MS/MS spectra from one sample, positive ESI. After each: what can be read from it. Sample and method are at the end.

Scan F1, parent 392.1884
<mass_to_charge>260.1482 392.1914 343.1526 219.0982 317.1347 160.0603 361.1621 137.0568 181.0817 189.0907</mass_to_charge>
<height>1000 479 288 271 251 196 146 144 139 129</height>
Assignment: C18H26N5O5+; most likely C18H25N5O5 as [M+H]+. No structure assigned. A better scan would help confirm this. Retention time: 171 s.
Assigned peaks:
  181.0817 C5H13N2O5+
  189.0907 C12H13O2+
  392.1914 C18H26N5O5+ (precursor)
Candidates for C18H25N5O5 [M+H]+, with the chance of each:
  0.14 CCCCCC(O)c1cnc2c3ncn(C4OC(CO)C(O)C4O)c3ncn12 (in silico)
  0.08 CCCCCC(O)C#Cc1nc(N)c2ncn(C3OC(CO)C(O)C3O)c2n1
  0.78 none of these

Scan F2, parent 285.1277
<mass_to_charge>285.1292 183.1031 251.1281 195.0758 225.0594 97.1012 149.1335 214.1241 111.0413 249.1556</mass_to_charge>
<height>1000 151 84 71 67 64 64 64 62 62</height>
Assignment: Ion formula probably C12H22NaO6+. This ion alone may not settle the call. Retention time: 178 s.

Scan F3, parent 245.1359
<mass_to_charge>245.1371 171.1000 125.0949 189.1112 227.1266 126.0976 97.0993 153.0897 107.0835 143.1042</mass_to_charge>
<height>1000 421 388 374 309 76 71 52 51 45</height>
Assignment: Composition C12H21O5+; not identified further. Retention time: 176 s.
Assigned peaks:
  97.0993 C7H13+
  107.0835 C8H11+
  125.0949 C8H13O+
  143.1042 C8H15O2+
  153.0897 C9H13O2+ (C3H8O3 lost)
  171.1000 C9H15O3+ (C3H6O2 lost)
  189.1112 C9H17O4+ (C3H4O lost)
  227.1266 C12H19O4+ (H2O lost)

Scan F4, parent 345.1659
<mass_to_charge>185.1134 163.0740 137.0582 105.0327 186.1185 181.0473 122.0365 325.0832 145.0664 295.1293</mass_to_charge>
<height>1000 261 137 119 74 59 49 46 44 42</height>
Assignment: Composition C20H25O5+; not identified further. Much of the strong signal is not assigned to this ion. Retention time: 175 s.

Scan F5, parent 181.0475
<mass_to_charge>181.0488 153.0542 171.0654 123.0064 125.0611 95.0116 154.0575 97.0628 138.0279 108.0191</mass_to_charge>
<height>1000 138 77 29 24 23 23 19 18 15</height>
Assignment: C9H9O4+; most likely C9H8O4 as [M+H]+. No structure assigned. A better scan would help confirm this. Retention time: 168 s.
Assigned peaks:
  95.0116 C5H3O2+ (C4H6O2 lost)
  97.0628 C6H9O+ (C3O3 lost)
  153.0542 C8H9O3+ (CO lost)
  181.0488 C9H9O4+ (precursor)
Candidates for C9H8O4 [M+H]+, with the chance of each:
  0.21 COc1cc(C=O)cc2c1OCO2
  0.03 5-hydroxy-7-methoxy-3H-1-benzofuran-2-one, COc1cc(O)cc2c1OC(=O)C2
  0.76 none of these

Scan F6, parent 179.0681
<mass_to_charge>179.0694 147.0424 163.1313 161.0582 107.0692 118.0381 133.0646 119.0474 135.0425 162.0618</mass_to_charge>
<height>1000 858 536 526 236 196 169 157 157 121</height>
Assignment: C10H11O3+; most likely C10H10O3 as [M+H]+. No structure assigned. Retention time: 177 s.
Assigned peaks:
  119.0474 C8H7O+ (C2H4O2 lost)
  133.0646 C9H9O+ (CH2O2 lost)
  135.0425 C8H7O2+ (C2H4O lost)
  147.0424 C9H7O2+ (CH4O lost)
  161.0582 C10H9O2+ (H2O lost)
  179.0694 C10H11O3+ (precursor)
Candidates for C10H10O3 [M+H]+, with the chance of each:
  0.14 Coniferyl aldehyde, COc1cc(C=CC=O)ccc1O
  0.12 3-(3-hydroxy-4-methoxyphenyl)prop-2-enal, COc1ccc(C=CC=O)cc1O
  0.06 3-(2-hydroxy-3-methoxyphenyl)prop-2-enal, COc1cccc(C=CC=O)c1O
  0.68 none of these

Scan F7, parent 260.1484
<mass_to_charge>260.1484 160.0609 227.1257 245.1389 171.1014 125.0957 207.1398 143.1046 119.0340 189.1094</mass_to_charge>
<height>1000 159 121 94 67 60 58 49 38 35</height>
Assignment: Ion formula probably C13H18N5O+. A better scan would help confirm this. Retention time: 171 s.

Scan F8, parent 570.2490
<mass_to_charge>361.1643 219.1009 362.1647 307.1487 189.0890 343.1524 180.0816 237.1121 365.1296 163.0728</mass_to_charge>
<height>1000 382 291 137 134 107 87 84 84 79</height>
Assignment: Ion formula probably C27H40NO12+. A better scan would help confirm this. Retention time: 171 s.
Assigned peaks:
  163.0728 C10H11O2+
  180.0816 C13H10N+
  189.0890 C12H13O2+
  219.1009 C13H15O3+
  237.1121 C13H17O4+
  343.1524 C20H23O5+

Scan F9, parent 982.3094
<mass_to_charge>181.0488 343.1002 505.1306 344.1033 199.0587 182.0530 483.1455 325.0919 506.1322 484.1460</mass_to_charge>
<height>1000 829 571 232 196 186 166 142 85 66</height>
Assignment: Ion formula probably C44H56NO24+. This ion alone may not settle the call. Retention time: 169 s.
Assigned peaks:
  181.0488 C9H9O4+
  199.0587 C9H11O5+
  325.0919 C15H17O8+
  343.1002 C15H19O9+

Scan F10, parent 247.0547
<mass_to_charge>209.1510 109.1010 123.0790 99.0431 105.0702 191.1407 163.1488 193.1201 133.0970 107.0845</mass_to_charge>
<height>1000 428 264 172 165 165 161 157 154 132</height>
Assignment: Composition C11H12NaO5+; not identified further. This ion alone may not settle the call. Much of the strong signal is not assigned to this ion. Retention time: 165 s.

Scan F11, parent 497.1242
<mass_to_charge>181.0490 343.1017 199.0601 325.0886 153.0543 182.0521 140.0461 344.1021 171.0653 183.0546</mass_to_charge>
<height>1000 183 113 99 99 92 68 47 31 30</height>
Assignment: C22H25O13+; most likely C22H24O13 as [M+H]+. No structure assigned. Likely class: Tannins. Retention time: 172 s.
Assigned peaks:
  153.0543 C8H9O3+
  181.0490 C9H9O4+
  199.0601 C9H11O5+
  325.0886 C15H17O8+
  343.1017 C15H19O9+
Candidates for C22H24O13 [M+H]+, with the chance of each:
  0.24 COc1cc(C(=O)OCC2OC(Oc3ccc(O)c(C(=O)O)c3)C(O)C(O)C2O)cc(OC)c1O
  0.76 none of these

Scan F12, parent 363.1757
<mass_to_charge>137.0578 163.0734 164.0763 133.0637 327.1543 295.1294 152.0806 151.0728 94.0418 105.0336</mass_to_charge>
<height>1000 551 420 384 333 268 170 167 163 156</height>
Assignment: [M+H]+ of C20H26O6; probably Secoisolariciresinol, COc1cc(CC(CO)C(CO)Cc2ccc(O)c(OC)c2)ccc1O or a near isomer. A better scan would help confirm this. Retention time: 175 s.
Assigned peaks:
  105.0336 C7H5O+
  133.0637 C9H9O+
  137.0578 C8H9O2+
  151.0728 C9H11O2+
  163.0734 C10H11O2+
  295.1294 C19H19O3+ (CH8O3 lost)
  327.1543 C20H23O4+ (2 H2O lost)
Candidates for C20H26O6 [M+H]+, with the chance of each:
  0.27 Secoisolariciresinol, COc1cc(CC(CO)C(CO)Cc2ccc(O)c(OC)c2)ccc1O
  0.09 Tetrahydrodehydrodiconiferyl alcohol, COc1cc(CC(CO)c2cc(CCCO)cc(OC)c2O)ccc1O
  0.09 COc1cc(CC(CO)C(CO)Cc2ccc(O)c(CO)c2)ccc1O
  0.55 none of these

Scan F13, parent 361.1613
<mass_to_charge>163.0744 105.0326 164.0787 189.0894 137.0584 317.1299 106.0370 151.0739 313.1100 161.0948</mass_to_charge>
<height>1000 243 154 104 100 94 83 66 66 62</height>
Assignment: Ion formula probably C20H25O6+. Retention time: 172 s.
Assigned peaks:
  105.0326 C7H5O+
  137.0584 C8H9O2+
  151.0739 C9H11O2+
  161.0948 C11H13O+
  163.0744 C10H11O2+
  189.0894 C12H13O2+

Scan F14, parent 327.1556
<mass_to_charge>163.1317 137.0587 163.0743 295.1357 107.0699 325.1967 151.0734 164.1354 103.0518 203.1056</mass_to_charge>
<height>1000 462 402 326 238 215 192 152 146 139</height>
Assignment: Composition C20H23O4+; not identified further. Retention time: 175 s.

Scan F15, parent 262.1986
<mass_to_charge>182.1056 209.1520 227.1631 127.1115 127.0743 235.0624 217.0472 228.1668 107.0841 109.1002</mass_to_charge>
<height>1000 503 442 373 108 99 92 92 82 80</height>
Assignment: C13H28NO4+; most likely C13H24O4 as [M+NH4]+. No structure assigned. A better scan would help confirm this. Retention time: 173 s.
Assigned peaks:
  107.0841 C8H11+
  109.1002 C8H13+
  127.0743 C7H11O2+
  127.1115 C8H15O+
  209.1520 C13H21O2+ (2 H2O + NH3 lost)
  227.1631 C13H23O3+ (H2O + NH3 lost)

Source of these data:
Source: Homo sapiens
Instrument: maXis
Run details: material: skin swab
Dataset: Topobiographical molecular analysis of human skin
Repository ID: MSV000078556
